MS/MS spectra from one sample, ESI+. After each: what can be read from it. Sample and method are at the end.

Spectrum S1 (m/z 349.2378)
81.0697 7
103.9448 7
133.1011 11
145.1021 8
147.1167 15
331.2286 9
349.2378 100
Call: Losses from the precursor: H2O to 331.2286. Peaks explained: 147.1167 C11H15+, 145.1021 C11H13+, 133.1011 C10H13+, 81.0697 C6H9+. C21H33O4+; most likely C21H32O4 as [M+H]+. No structure assigned. Retention 200 s.
Candidates for C21H32O4 [M+H]+, with the chance of each: CC(=O)C1(O)CCC2C3CCC4CC(O)CCC4(C)C3C(=O)CC21C 41%; CC12CCC3C(CCC4CC5(CCC43C)OCCO5)C1CC(O)C2=O 7%; CC(=O)OC1CCC2(CO)C(CCC3C4CCC(=O)C4(C)CCC32)C1 7%; CC(=O)OOC1CCC2(C)C(CCC3C4CCC(=O)C4(C)CCC32)C1 6%; none of these 39%

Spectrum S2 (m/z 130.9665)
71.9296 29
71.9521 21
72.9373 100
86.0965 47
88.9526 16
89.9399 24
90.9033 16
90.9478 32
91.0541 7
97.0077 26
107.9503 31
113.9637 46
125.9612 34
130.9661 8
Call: Reads as iron adduct ion (FeC2H5NO2+). Retention 197 s.

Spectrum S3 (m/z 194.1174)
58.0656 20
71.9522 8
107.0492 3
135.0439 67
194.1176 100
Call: Losses from the precursor: C3H9N to 135.0439. Fragments: 135.0439 C8H7O2+, 58.0656 C3H8N+. Tentatively (4-carboxyphenyl)methyl-trimethylazanium, C[N+](C)(C)Cc1ccc(C(=O)O)cc1 (C11H16NO2, [M]+). Retention 221 s.
Candidates for C11H16NO2 [M]+, with the chance of each: (4-carboxyphenyl)methyl-trimethylazanium, C[N+](C)(C)Cc1ccc(C(=O)O)cc1 57%; (3-carboxyphenyl)methyl-trimethylazanium, C[N+](C)(C)Cc1cccc(C(=O)O)c1 6%; none of these 37%

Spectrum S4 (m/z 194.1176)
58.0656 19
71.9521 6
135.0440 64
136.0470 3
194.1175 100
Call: Losses from the precursor: C3H9N to 135.0440. Fragments: 135.0440 C8H7O2+, 58.0656 C3H8N+. Tentatively (4-carboxyphenyl)methyl-trimethylazanium, C[N+](C)(C)Cc1ccc(C(=O)O)cc1 (C11H16NO2, [M]+). Retention 199 s.
Candidates for C11H16NO2 [M]+, with the chance of each: (4-carboxyphenyl)methyl-trimethylazanium, C[N+](C)(C)Cc1ccc(C(=O)O)cc1 57%; (3-carboxyphenyl)methyl-trimethylazanium, C[N+](C)(C)Cc1cccc(C(=O)O)c1 6%; none of these 37%

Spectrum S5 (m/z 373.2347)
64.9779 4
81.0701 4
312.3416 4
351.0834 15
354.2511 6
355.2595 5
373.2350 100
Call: The ion is C21H34NaO4+. This scan alone may not settle the call. Retention 238 s.

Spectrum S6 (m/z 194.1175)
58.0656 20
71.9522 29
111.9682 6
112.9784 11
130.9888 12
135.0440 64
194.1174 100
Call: Losses from the precursor: C3H9N to 135.0440. Fragment formulas: 135.0440 C8H7O2+, 58.0656 C3H8N+. C11H16NO2+; most likely C11H16NO2 as [M]+. No structure assigned. Retention 243 s.
Candidates for C11H16NO2 [M]+, with the chance of each: (4-carboxyphenyl)methyl-trimethylazanium, C[N+](C)(C)Cc1ccc(C(=O)O)cc1 48%; (3-carboxyphenyl)methyl-trimethylazanium, C[N+](C)(C)Cc1cccc(C(=O)O)c1 3%; none of these 49%

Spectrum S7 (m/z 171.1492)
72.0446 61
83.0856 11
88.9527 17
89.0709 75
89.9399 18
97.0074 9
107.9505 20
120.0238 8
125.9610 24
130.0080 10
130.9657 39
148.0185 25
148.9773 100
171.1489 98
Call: Fragments: 89.0709 C3H9N2O+, 83.0856 C6H11+, 72.0446 C3H6NO+. Tentative composition C9H19N2O+. Retention 208 s.

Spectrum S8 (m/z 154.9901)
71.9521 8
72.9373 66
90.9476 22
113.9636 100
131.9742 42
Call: Likely inorganic or metal-containing ion. Retention 217 s.

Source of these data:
Species: Rattus norvegicus
Instrument: Q Exactive
Study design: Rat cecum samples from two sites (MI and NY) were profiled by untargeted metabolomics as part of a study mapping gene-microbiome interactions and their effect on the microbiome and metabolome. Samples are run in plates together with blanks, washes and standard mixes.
Material: cecum
Method: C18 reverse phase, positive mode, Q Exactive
Extract: 50% MeOH
Setting: site NY
Study: CMI - SEED - Cecum Metabolomics
Keywords: rat, cecum, SEED, CMI
Repository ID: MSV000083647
